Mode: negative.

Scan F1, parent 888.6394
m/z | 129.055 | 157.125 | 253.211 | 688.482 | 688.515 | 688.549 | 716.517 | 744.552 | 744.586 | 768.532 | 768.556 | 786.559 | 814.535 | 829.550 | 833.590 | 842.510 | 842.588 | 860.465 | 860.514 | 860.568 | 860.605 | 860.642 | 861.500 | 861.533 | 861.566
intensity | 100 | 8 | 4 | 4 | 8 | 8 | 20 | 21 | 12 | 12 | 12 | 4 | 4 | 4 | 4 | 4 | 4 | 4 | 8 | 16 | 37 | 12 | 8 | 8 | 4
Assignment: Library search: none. Formula: undetermined. Mass differences fit CO to 860.642, C2H4 to 860.605. Observed at 0.6 min.

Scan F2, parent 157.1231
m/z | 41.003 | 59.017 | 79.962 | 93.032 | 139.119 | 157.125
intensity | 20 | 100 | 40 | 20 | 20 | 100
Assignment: Likely formula C9H18O2 ([M-H]-, ion C9H17O2-). Much of the strong signal is not assigned to this ion. Observed at 0.8 min.

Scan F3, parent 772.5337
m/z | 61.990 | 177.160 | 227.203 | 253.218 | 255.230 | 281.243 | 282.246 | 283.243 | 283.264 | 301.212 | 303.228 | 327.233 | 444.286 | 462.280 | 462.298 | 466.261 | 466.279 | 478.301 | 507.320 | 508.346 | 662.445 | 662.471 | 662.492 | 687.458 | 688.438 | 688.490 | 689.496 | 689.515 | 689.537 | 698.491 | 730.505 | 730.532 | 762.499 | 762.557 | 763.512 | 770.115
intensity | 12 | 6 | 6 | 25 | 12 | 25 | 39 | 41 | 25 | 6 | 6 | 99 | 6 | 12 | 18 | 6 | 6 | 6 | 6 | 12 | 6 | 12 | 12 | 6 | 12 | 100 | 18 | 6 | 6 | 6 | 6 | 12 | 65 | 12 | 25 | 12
assignment | - | - | C14H27O2- | C16H29O2- | - | - | C17H32NO2- | C21H31- | C18H35O2- | - | - | - | C23H43NO5P- | C26H41NO4P- | - | - | - | - | - | C32H46NO4- | - | C42H65NO3P- | C39H69NO5P- | C44H64O4P- (loss of CH11NO3) | C39H63NO7P- (loss of C6H12) | - | C41H70O6P- (loss of C4H5NO) | - | - | C42H69NO5P- (loss of C3H6O2) | - | - | - | - | - | -
Assignment: Best ion formula, uncertain: C45H75NO7P-. Likely class: Glycerophospholipids. This scan alone may not settle the call. Observed at 0.6 min.

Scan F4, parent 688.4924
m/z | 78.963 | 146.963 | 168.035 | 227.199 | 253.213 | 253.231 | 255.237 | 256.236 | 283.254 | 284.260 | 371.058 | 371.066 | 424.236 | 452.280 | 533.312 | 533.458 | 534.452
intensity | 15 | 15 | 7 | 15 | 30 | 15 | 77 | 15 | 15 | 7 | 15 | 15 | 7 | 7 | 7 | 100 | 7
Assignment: [M-H]- of PE 32:1, C37H72NO8P. Observed at 0.7 min.

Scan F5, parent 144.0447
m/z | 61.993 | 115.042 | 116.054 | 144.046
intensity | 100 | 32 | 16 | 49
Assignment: Best ion formula, uncertain: C9H6NO-. Much of the strong signal is not assigned to this ion. Observed at 0.7 min.

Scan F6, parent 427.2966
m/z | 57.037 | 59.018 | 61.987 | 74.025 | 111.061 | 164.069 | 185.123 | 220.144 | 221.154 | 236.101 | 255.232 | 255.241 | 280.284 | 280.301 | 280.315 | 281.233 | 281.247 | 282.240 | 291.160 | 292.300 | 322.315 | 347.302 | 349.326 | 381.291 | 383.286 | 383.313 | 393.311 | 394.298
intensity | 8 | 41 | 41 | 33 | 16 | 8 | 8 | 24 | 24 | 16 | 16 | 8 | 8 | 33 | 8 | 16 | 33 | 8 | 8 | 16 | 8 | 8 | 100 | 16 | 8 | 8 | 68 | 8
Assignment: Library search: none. Formula: undetermined. Mass differences fit H2S to 393.311, CH2O2 to 381.291. Fragments with one fitting formula: 74.025 C2H4NO2-. Possible markers: 74.025 (glycinate). Observed at 0.6 min.

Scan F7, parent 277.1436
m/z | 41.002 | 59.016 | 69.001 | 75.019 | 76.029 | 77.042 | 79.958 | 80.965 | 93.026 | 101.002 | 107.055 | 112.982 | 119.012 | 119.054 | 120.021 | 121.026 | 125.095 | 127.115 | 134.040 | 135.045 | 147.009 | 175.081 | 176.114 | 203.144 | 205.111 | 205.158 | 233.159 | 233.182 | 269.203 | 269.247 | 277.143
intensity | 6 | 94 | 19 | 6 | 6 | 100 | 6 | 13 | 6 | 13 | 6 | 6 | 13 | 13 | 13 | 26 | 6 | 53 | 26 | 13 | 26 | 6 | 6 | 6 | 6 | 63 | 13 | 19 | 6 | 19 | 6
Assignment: Likely formula C16H22O4 ([M-H]-, ion C16H21O4-). Much of the strong signal is not assigned to this ion. Observed at 0.6 min.

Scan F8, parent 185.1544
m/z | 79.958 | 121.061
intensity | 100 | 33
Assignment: Best ion formula, uncertain: C11H21O2-. This scan alone may not settle the call. Much of the strong signal is not assigned to this ion. Observed at 0.7 min.

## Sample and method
Organism: Homo sapiens
Instrument: ABI Sciex 6600 TripleTOF
Study design: Untargeted metabolomics of wild-type and circLARP2-deficient (CRISPR knockout) PLC hepatocellular carcinoma cells. The study asks how loss of this circular RNA changes cellular metabolism and lipid content.
Run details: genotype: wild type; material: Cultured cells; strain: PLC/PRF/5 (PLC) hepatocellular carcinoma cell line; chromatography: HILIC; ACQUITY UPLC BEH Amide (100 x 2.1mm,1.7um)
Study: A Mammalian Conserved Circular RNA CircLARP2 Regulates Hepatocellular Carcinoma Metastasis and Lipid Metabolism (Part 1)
